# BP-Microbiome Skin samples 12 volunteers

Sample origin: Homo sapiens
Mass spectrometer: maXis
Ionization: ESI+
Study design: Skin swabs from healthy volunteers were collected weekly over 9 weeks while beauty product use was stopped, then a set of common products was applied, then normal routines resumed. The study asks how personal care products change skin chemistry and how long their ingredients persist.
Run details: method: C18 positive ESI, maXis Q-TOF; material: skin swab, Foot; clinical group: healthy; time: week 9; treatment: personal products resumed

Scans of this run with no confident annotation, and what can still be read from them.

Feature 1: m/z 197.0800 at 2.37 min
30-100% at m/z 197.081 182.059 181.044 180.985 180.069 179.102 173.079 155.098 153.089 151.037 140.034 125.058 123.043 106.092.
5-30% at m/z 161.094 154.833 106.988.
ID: Ion formula C10H13O4+; adduct and structure open. A better scan would help confirm this. Much of the strong signal is not assigned to this ion.

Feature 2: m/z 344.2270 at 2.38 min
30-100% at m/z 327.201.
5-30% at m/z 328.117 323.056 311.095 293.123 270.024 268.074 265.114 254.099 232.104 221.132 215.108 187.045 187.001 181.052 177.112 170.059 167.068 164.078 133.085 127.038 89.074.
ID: Ion formula C14H34NO8+; adduct and structure open. A better scan would help confirm this. Much of the strong signal is not assigned to this ion.

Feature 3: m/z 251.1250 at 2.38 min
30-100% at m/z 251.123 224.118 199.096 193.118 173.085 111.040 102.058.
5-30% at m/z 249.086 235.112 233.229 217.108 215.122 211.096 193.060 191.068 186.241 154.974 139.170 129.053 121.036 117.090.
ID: Ion formula probably C12H20NaO4+. A better scan would help confirm this.

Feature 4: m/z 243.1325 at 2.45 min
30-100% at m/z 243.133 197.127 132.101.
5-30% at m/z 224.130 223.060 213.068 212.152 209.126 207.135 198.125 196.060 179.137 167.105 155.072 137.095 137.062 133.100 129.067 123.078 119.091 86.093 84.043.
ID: Ion formula C11H19N2O4+; adduct and structure open. A better scan would help confirm this.

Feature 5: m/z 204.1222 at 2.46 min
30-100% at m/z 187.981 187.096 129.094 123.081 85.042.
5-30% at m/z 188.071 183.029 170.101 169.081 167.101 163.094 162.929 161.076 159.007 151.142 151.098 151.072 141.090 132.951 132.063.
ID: Ion formula probably C9H18NO4+. Much of the strong signal is not assigned to this ion.

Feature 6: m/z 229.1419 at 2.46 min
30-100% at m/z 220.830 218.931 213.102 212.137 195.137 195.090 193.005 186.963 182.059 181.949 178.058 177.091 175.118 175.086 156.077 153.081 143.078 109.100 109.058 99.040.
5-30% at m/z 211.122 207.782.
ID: Ion formula probably C12H21O4+. A better scan would help confirm this. Much of the strong signal is not assigned to this ion.

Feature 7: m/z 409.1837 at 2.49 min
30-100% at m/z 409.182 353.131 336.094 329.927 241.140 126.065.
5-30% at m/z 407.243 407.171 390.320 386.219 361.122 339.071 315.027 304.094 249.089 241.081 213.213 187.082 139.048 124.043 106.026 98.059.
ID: Ion formula probably C19H30NaO8+. Another ion of the same compound would help confirm this. Much of the strong signal is not assigned to this ion.

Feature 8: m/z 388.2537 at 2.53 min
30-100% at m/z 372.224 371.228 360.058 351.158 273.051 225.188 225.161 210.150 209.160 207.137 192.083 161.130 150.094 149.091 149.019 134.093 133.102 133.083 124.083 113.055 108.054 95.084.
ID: Ion formula probably C16H38NO9+. A better scan would help confirm this. Much of the strong signal is not assigned to this ion.

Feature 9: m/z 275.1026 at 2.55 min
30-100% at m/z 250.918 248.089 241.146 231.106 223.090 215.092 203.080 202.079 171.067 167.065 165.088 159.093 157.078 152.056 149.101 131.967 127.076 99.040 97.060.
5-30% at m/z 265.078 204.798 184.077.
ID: Ion formula probably C14H15N2O4+. A better scan would help confirm this. Much of the strong signal is not assigned to this ion.

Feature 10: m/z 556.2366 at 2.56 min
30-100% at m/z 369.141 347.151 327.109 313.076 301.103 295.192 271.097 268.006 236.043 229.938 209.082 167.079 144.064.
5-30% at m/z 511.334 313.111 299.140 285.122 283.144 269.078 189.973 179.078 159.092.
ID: Ion formula probably C26H38NO12+. This spectrum alone may not be enough to confirm it. (p = 0.71).
Fragment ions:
369.141 C14H25O11+
327.109 C15H19O8+
313.111 C11H21O10+
313.076 C10H17O11+
301.103 C24H13+
299.140 C22H19O+
271.097 C16H15O4+
209.082 C11H13O4+

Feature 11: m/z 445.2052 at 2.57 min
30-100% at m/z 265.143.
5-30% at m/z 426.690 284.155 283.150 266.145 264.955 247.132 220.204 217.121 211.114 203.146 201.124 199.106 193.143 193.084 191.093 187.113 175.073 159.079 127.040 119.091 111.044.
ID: Ion formula C21H33O10+; adduct and structure open. A better scan would help confirm this. (p = 0.92).
Fragment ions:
265.143 C15H21O4+
247.132 C15H19O3+
217.121 C14H17O2+
193.143 C9H21O4+
191.093 C8H15O5+
187.113 C13H15O+
159.079 C11H11O+
127.040 C6H7O3+
111.044 C6H7O2+
Possible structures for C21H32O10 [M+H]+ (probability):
17% dihydrophaseic acid 4-O-glucoside, CC(C=CC1(O)C2(C)COC1(C)CC(OC1OC(CO)C(O)C(O)C1O)C2)=CC(=O)O
83% none of these

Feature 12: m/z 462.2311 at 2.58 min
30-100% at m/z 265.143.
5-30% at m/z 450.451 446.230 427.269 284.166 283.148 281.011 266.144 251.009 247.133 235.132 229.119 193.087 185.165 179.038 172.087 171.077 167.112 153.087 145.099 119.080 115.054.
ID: Likely formula C21H32O10 ([M+NH4]+, ion C21H36NO10+). A better scan would help confirm this. (p = 0.84).
Fragment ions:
284.166 C18H22NO2+
265.143 C15H21O4+
247.133 C15H19O3+
235.132 C14H19O3+
193.087 C11H13O3+
115.054 C9H7+
Possible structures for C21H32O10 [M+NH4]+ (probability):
42% dihydrophaseic acid 4-O-glucoside, CC(C=CC1(O)C2(C)COC1(C)CC(OC1OC(CO)C(O)C(O)C1O)C2)=CC(=O)O
58% none of these

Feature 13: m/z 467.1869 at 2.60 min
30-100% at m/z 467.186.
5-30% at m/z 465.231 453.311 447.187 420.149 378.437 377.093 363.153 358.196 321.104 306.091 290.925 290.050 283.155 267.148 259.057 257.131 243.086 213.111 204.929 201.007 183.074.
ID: Ion formula probably C21H32NaO10+. Another ion of the same compound would help confirm this. Much of the strong signal is not assigned to this ion.

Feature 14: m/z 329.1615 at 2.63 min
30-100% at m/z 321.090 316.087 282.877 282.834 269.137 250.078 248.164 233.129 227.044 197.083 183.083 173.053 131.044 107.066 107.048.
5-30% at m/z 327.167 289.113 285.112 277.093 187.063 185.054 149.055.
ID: Ion formula probably C16H25O7+. Possibly formed in the source. Much of the strong signal is not assigned to this ion.

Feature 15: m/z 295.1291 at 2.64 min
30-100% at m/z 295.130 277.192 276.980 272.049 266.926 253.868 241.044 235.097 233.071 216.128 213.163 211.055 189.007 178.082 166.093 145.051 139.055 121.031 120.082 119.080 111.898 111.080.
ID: Ion formula probably C14H19N2O5+. Another ion of the same compound would help confirm this. Much of the strong signal is not assigned to this ion.

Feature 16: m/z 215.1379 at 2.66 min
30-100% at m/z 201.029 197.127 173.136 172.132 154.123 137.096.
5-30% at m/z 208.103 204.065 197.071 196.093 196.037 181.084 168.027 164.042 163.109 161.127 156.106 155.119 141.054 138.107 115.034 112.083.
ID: Likely formula C10H18N2O3 ([M+H]+, ion C10H19N2O3+). A better scan would help confirm this. (p = 0.93).
Fragment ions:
197.127 C10H17N2O2+ (H2O lost)
172.132 C9H18NO2+ (HNCO lost)
163.109 C6H15N2O3+ (C4H4 lost)
154.123 C9H16NO+ (CH3NO2 lost)
141.054 C7H9O3+ (C3H10N2 lost)
137.096 C9H13O+ (CH6N2O2 lost)
Possible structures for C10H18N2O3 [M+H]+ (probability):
35% Dethiobiotin, CC1NC(=O)NC1CCCCCC(=O)O
14% 2-[1-[(carbamoylamino)methyl]cyclohexyl]acetic acid, NC(=O)NCC1(CC(=O)O)CCCCC1
51% none of these

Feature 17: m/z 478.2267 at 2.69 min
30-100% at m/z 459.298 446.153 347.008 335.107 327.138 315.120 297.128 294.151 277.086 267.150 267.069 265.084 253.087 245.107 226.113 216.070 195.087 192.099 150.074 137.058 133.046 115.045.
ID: Ion formula probably C21H36NO11+. A better scan would help confirm this. Much of the strong signal is not assigned to this ion.

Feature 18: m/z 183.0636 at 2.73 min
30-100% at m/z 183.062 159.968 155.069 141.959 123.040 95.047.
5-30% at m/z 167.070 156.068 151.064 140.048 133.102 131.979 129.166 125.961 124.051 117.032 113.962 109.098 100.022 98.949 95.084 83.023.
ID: Neutral losses: CO to 155.069.

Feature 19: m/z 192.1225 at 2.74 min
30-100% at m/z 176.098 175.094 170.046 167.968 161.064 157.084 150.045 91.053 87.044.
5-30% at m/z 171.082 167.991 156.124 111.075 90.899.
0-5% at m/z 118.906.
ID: Ion formula probably C8H18NO4+. A better scan would help confirm this. Much of the strong signal is not assigned to this ion.

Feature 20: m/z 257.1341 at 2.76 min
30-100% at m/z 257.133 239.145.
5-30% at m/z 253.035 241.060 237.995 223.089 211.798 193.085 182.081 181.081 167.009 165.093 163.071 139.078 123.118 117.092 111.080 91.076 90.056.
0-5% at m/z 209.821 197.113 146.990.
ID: Low-mass fragments fit 123.118 C9H15+, 91.076 C4H11O2+, 90.056 C3H8NO2+.

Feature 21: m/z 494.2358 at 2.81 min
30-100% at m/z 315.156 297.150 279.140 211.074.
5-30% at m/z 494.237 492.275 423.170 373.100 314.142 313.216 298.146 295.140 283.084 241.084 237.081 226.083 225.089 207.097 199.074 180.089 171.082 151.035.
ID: Ion formula probably C25H36NO9+. A better scan would help confirm this.

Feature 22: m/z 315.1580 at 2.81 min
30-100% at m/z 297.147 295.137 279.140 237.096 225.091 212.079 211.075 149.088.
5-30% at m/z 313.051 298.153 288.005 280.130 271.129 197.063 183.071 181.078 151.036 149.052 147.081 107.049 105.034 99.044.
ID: Ion formula probably C19H23O4+. Much of the strong signal is not assigned to this ion.
